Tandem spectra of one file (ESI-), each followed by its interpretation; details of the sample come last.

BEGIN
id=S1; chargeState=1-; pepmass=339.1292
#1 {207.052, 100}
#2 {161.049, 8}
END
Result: The ion is C13H23O10-. A better scan would help confirm this. It comes off at 1510 s. Collision energy 35.

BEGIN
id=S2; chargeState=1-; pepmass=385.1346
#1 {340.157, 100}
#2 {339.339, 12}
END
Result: Tentative composition C14H25O12-. This ion alone may not settle the call. Some main peaks are unassigned, so the spectrum may be mixed. It comes off at 1510 s. Collision energy 35.

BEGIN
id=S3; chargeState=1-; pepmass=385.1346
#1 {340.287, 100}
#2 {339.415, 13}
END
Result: The ion is C14H25O12-. This ion alone may not settle the call. Some main peaks are unassigned, so the spectrum may be mixed. It comes off at 1514 s. Collision energy 35.

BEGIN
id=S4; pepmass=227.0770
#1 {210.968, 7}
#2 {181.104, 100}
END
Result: The ion is C7H15O8-. This ion alone may not settle the call. Some main peaks are unassigned, so the spectrum may be mixed. It comes off at 1526 s. Collision energy 35.

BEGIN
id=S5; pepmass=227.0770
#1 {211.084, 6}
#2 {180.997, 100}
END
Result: The ion is C7H15O8-. This ion alone may not settle the call. Some main peaks are unassigned, so the spectrum may be mixed. It comes off at 1530 s. Collision energy 35.

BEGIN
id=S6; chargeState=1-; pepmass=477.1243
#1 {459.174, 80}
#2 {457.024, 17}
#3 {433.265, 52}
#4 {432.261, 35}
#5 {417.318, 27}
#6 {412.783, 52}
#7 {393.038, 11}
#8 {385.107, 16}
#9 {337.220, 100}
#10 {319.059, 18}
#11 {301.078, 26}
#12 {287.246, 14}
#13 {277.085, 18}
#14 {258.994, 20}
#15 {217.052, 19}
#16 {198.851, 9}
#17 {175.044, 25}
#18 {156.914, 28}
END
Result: Tentative composition C19H25O14-. Some main peaks are unassigned, so the spectrum may be mixed. It comes off at 1535 s. Collision energy 35.

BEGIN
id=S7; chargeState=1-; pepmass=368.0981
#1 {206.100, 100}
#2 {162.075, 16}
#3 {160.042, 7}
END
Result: Tentative composition C16H18NO9-. A better scan would help confirm this. Some main peaks are unassigned, so the spectrum may be mixed. It comes off at 1545 s. Collision energy 35.

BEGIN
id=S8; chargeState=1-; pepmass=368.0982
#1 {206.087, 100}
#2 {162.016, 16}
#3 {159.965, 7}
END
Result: Tentative composition C16H18NO9-. A better scan would help confirm this. It comes off at 1547 s. Collision energy 35.

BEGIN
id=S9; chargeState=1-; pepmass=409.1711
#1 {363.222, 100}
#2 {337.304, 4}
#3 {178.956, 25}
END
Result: Tentative composition C17H29O11-. A better scan would help confirm this. Some main peaks are unassigned, so the spectrum may be mixed. It comes off at 1565 s. Collision energy 35.

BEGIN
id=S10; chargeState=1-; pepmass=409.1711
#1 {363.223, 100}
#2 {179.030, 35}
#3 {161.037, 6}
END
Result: Tentative composition C17H29O11-. A better scan would help confirm this. Some main peaks are unassigned, so the spectrum may be mixed. It comes off at 1570 s. Collision energy 35.

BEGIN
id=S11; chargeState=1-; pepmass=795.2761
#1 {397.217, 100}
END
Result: Tentative composition C30H51O24-. Estimated probability 0.54. It comes off at 1574 s. Collision energy 35.
Fragment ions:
  397.217 = C28H29O2-

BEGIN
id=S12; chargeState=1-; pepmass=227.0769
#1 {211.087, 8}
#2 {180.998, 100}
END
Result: The ion is C7H15O8-. A better scan would help confirm this. Some main peaks are unassigned, so the spectrum may be mixed. The spectrum may be mixed. It comes off at 1582 s. Collision energy 35.

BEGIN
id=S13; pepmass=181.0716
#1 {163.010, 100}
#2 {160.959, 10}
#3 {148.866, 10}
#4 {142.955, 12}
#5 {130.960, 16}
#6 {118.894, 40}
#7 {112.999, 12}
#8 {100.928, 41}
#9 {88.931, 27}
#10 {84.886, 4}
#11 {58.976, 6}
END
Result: Tentative composition C6H13O6-. Some main peaks are unassigned, so the spectrum may be mixed. It comes off at 1585 s. Collision energy 35.

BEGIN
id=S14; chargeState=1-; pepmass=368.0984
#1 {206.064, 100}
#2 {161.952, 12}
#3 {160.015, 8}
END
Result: Tentative formulas, best first: C19H21Cl2FNO- 0.33. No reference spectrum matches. It comes off at 1587 s. Collision energy 35.

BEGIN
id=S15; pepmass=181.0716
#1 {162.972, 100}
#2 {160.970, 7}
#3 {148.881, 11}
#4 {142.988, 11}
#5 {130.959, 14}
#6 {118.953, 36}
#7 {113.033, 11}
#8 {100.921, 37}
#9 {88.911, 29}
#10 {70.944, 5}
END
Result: Tentative composition C6H13O6-. Some main peaks are unassigned, so the spectrum may be mixed. It comes off at 1588 s. Collision energy 35.

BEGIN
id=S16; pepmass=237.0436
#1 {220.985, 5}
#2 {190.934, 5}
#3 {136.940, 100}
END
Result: Likely inorganic or metal-containing ion. Estimated probability 0.65. It comes off at 1589 s. Collision energy 35.

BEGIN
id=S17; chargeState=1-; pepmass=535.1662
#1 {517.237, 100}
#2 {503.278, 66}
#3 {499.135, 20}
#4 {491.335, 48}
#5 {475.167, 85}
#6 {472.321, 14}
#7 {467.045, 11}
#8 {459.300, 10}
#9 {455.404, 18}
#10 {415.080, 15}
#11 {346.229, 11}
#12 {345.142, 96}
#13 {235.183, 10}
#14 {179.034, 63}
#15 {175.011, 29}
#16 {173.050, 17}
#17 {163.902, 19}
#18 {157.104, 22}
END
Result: Tentative composition C22H31O15-. Some main peaks are unassigned, so the spectrum may be mixed. It comes off at 1608 s. Collision energy 35.

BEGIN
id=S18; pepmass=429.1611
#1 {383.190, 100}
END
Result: Tentative composition C16H29O13-. A better scan would help confirm this. Some main peaks are unassigned, so the spectrum may be mixed. It comes off at 1614 s. Collision energy 35.

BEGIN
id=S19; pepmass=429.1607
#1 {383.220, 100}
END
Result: Tentative composition C16H29O13-. A better scan would help confirm this. Some main peaks are unassigned, so the spectrum may be mixed. It comes off at 1615 s. Collision energy 35.

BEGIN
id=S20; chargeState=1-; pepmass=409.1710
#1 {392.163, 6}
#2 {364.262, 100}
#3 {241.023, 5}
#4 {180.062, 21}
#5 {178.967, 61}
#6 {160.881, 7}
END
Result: The ion is C17H29O11-. A better scan would help confirm this. Some main peaks are unassigned, so the spectrum may be mixed. It comes off at 1617 s. Collision energy 35.

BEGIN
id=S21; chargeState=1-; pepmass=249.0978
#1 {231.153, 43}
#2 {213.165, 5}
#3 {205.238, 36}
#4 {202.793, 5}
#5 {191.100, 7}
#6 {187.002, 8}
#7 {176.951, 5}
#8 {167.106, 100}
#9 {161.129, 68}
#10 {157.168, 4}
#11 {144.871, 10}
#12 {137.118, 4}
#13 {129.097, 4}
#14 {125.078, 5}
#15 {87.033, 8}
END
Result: Tentative composition C10H17O7-. This ion alone may not settle the call. Some main peaks are unassigned, so the spectrum may be mixed. It comes off at 1636 s. Collision energy 35.

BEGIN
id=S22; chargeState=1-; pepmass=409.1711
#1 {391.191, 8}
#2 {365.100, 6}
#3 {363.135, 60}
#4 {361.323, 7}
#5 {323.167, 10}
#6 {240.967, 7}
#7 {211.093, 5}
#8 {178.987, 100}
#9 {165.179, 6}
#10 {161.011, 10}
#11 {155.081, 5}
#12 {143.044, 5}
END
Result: The ion is C17H29O11-. A better scan would help confirm this. Some main peaks are unassigned, so the spectrum may be mixed. It comes off at 1639 s. Collision energy 35.

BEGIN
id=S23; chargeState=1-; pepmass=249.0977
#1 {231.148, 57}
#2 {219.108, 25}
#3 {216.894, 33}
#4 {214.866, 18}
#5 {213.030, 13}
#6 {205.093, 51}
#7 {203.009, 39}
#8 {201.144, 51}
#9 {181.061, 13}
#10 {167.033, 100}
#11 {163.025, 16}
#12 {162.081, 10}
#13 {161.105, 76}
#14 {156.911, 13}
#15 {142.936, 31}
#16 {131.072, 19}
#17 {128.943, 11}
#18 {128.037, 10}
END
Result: Tentative composition C10H17O7-. This ion alone may not settle the call. Some main peaks are unassigned, so the spectrum may be mixed. It comes off at 1642 s. Collision energy 35.

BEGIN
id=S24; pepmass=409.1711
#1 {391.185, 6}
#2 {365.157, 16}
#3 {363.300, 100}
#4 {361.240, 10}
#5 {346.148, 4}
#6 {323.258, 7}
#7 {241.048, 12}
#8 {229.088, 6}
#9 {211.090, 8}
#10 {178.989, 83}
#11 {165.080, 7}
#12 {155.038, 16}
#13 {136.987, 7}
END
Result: The ion is C17H29O11-. A better scan would help confirm this. Some main peaks are unassigned, so the spectrum may be mixed. It comes off at 1645 s. Collision energy 35.

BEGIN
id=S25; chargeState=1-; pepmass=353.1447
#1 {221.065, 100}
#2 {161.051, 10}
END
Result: Tentative composition C14H25O10-. A better scan would help confirm this. It comes off at 1649 s. Collision energy 35.

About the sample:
Listed for the study as a whole: Petroselinum crispum, blank sample
Mass spectrometer: LTQ-FT (Thermo Fisher Scientific)
Run details: cultivar: Paramount; organism: Petroselinum crispum; tissue: root; treatment: cultivation shelf grown
Dataset: LC-MS analysis of parsley
Accession: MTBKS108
